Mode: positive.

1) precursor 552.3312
121.105 23
131.050 23 C9H7O+
237.107 27
237.155 20
241.090 19
251.087 19 C20H11+
265.140 18
267.131 21
289.140 23
295.150 21 C23H19+
386.266 38
404.283 40 C24H38NO4+ (C9H8O2 lost)
516.314 46 C33H42NO4+ (2 H2O lost)
517.314 43
534.266 25
534.324 371 C33H44NO5+ (H2O lost)
535.322 169
536.331 37
537.324 21
549.349 38
550.303 22
552.332 999 C33H46NO6+ precursor
Assignment: Tentative composition C33H46NO6+. Estimated probability 0.82. Observed at 310 s.

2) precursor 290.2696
81.071 53 C6H9+
88.076 255 C4H10NO+
107.088 51
118.089 155
161.097 67
228.232 42 C14H30NO+ (C2H6O2 lost)
242.249 999 C15H32NO+ (CH4O2 lost)
243.253 184
272.260 99 C16H34NO2+ (H2O lost)
290.269 436 C16H36NO3+ precursor
Assignment: Likely formula C16H35NO3 ([M+H]+, ion C16H36NO3+). Estimated probability 0.81. Observed at 320 s.
Candidates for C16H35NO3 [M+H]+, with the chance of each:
- N,N-bis(2-hydroxyethyl)dodecan-1-amine oxide, CCCCCCCCCCCC[N+]([O-])(CCO)CCO 0.46
- other 0.54

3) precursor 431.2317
91.055 116 C7H7+
105.070 102 C8H9+
117.070 188 C9H9+
120.081 769 C8H10N+
121.085 45
133.066 999 C9H9O+
134.068 127
136.064 57
152.107 302 C9H14NO+
153.110 48
162.090 56
252.137 47
429.280 66
Assignment: Tentative composition C27H31N2O3+. Estimated probability 0.61. Observed at 330 s.
Candidates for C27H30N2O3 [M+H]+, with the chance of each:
- Cc1cc(C)cc(C(=O)NC(Cc2ccccc2)C(=O)NC(CO)Cc2ccccc2)c1 (in silico) 0.11
- other 0.89

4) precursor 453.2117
111.080 75
121.065 62 C8H9O+
123.043 77
137.094 50
142.941 54
149.063 48
193.085 74
195.138 48
295.153 62 C23H19+ (C4H11N2NaO3 lost)
351.185 51
453.213 999 C27H30N2NaO3+ precursor
Assignment: Likely formula C27H30N2O3 ([M+Na]+, ion C27H30N2NaO3+). This ion alone may not settle the call. Estimated probability 0.76. Observed at 330 s.

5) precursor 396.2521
84.078 55
98.983 55
123.043 53
155.009 53
159.056 46
159.114 48
165.055 47 C9H9O3+
181.055 43
209.079 120
223.095 51
224.238 999 C15H30N+ (C3H9O6P lost)
225.239 131
242.249 349 C15H32NO+ (C3H7O5P lost)
322.212 46
378.245 85 C18H37NO5P+ (H2O lost)
396.252 104 C18H39NO6P+ precursor
Assignment: Tentative composition C18H39NO6P+. This scan alone may not settle the call. Estimated probability 0.79. Observed at 341 s.

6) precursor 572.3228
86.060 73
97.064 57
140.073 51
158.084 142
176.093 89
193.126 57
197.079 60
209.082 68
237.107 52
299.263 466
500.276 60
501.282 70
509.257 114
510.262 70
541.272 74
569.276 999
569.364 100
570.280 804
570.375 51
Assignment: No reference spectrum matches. No formula scored well. Low-mass fragments fit 140.073 C7H10NO2+, 86.060 C4H8NO+. Observed at 361 s.

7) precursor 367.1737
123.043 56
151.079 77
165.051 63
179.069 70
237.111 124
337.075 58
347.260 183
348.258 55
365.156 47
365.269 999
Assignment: Tentative composition C17H28NaO7+. The call may need more than this one scan. Some main peaks are unassigned, so the spectrum may be mixed. Observed at 395 s.

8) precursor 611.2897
137.058 62
181.086 57
195.098 59 C6H15N2O5+
209.078 85 C6H13N2O6+
237.110 152 C8H17N2O6+
251.124 55 C9H19N2O6+
503.242 56 C31H35O6+ (C4H4N4 lost)
517.256 52 C34H33N2O3+ (CH6N2O3 lost)
521.259 58 C32H33N4O3+ (C3H6O3 lost)
533.252 114 C34H33N2O4+ (CH6N2O2 lost)
549.252 95 C33H33N4O4+ (C2H6O2 lost)
550.265 107
551.265 133 C33H35N4O4+ (C2H4O2 lost)
552.285 84 C34H38N3O4+ (CHNO2 lost)
553.272 69 C34H37N2O5+ (CH2N2O lost)
559.237 82 C34H31N4O4+ (CH8O2 lost)
591.259 103
593.276 180 C35H37N4O5+ (H2O lost)
594.283 127
609.274 446
609.334 74
611.285 999 C35H39N4O6+ precursor
Assignment: Tentative composition C35H39N4O6+. Class: Tetrapyrroles and derivatives. Estimated probability 0.77. Observed at 470 s.
Candidates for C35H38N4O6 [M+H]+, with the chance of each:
- C=Cc1c2[nH]c(c1C)C=c1[nH]c(c(CCC(=O)O)c1C)=Cc1[nH]c(c(C)c1CCC(=O)O)C=c1[nH]c(c(C)c1CCC(=O)O)=C2 0.10
- other 0.90

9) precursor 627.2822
453.224 102
466.243 80 C31H32NO3+ (C4H7N3O4 lost)
467.234 83
468.254 168
493.271 103
495.278 220
523.264 113 C33H35N2O4+ (C2H4N2O3 lost)
524.280 74
538.257 256 C29H36N3O7+ (C6H3N lost)
539.263 136 C33H35N2O5+ (C2H4N2O2 lost)
540.275 636
541.275 227
549.254 107 C33H33N4O4+ (C2H6O3 lost)
565.245 189 C33H33N4O5+ (C2H6O2 lost)
566.250 92
567.258 429 C34H35N2O6+ (CH4N2O lost)
568.269 269
583.293 92 C34H39N4O5+ (CO2 lost)
609.271 105 C35H37N4O6+ (H2O lost)
624.036 161
625.265 519
627.280 999 C35H39N4O7+ precursor
Assignment: Tentative composition C35H39N4O7+. Estimated probability 0.51. Observed at 473 s.
Candidates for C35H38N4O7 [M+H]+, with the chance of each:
- CCC1c2cc3[nH]c4c(c3C)C(=O)C(O)(C(=O)OC)c4c3nc(cc4[nH]c(cc(n2)C1C)c(C(C)=O)c4C)C(C)C3CCC(=O)O 0.23
- other 0.77

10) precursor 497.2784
115.074 40
123.042 51 C2H7N2O4+
179.064 40 C9H11N2S+
181.087 44 C10H13O3+
237.110 76
249.112 56
251.131 93
253.105 82
307.146 39
309.174 72
369.192 58
385.153 57
441.217 288 C20H33N4O5S+ (C4H8 lost)
442.223 160
497.281 999 C24H41N4O5S+ precursor
Assignment: [M+H]+ of C24H40N4O5S; best candidate, uncertain: Cc1c(C)c(S(=O)(=O)NC(N)=NCCCC(N)C(=O)OC(C)(C)C)c(C)c2c1OC(C)(C)CC2. This scan alone may not settle the call. Estimated probability 0.53. Observed at 480 s.
Candidates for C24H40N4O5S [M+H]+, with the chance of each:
- Cc1c(C)c(S(=O)(=O)NC(N)=NCCCC(N)C(=O)OC(C)(C)C)c(C)c2c1OC(C)(C)CC2 0.53
- other 0.47

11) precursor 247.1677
66.036 52 C4H4N+ (C8H15N5 lost)
124.088 999 C6H10N3+ (C6H9N3 lost)
125.088 68
148.087 336 C8H10N3+ (C4H9N3 lost)
149.086 63
165.113 108 C8H13N4+ (C4H6N2 lost)
189.113 49 C10H13N4+ (C2H6N2 lost)
Assignment: Tentative composition C12H19N6+. Estimated probability 0.74. Observed at 514 s.

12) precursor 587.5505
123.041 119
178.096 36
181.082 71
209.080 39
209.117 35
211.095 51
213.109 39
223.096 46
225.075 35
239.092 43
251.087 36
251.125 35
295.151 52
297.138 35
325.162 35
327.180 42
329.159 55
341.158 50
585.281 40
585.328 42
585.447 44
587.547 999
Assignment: Tentative composition C36H72N2NaO2+. This ion alone may not settle the call. Observed at 540 s.

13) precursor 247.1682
124.087 999 C6H10N3+ (C6H9N3 lost)
125.092 85
148.088 234 C8H10N3+ (C4H9N3 lost)
165.115 114 C8H13N4+ (C4H6N2 lost)
Assignment: Tentative composition C12H19N6+. Estimated probability 0.74. Observed at 546 s.

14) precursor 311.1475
88.076 217
95.085 316
97.101 321 C7H13+
102.091 332
107.087 642 C8H11+
116.110 370
121.065 274
121.102 749 C9H13+ (C5H11NaO6 lost)
123.082 296 C8H11O+ (C6H13NaO5 lost)
128.107 236
135.115 241
149.136 305
179.070 546 C8H12NaO3+ (C6H12O3 lost)
181.083 291 C8H14NaO3+ (C6H10O3 lost)
237.111 999 C11H18NaO4+ (C3H6O2 lost)
251.087 241
251.127 697 C12H20NaO4+ (C2H4O2 lost)
253.142 258 C12H22NaO4+ (C2H2O2 lost)
279.122 214 C13H20NaO5+ (CH4O lost)
293.280 283
309.132 285
309.160 351
Assignment: Tentative composition C14H24NaO6+. Estimated probability 0.55. Observed at 549 s.

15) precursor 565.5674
184.889 43
193.085 40
237.112 53
281.297 158 C18H37N2+
282.281 999 C18H36NO+
283.284 159
299.307 202 C18H39N2O+
300.305 54
309.328 219 C20H41N2+
310.311 905 C20H40NO+
311.315 232
312.318 57
327.336 195 C20H43N2O+
328.341 63
565.563 63
Assignment: Likely N-[2-(hexadecanoylamino)ethyl]octadecanamide, CCCCCCCCCCCCCCCCCC(=O)NCCNC(=O)CCCCCCCCCCCCCCC or a close isomer (C36H72N2O2, [M+H]+). Estimated probability 0.72. Observed at 552 s.
Candidates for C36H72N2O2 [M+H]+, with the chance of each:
- N-[2-(hexadecanoylamino)ethyl]octadecanamide, CCCCCCCCCCCCCCCCCC(=O)NCCNC(=O)CCCCCCCCCCCCCCC 0.72
- other 0.28

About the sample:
Organism: Ceratotherium simum simum
Instrument: maXis
Preparation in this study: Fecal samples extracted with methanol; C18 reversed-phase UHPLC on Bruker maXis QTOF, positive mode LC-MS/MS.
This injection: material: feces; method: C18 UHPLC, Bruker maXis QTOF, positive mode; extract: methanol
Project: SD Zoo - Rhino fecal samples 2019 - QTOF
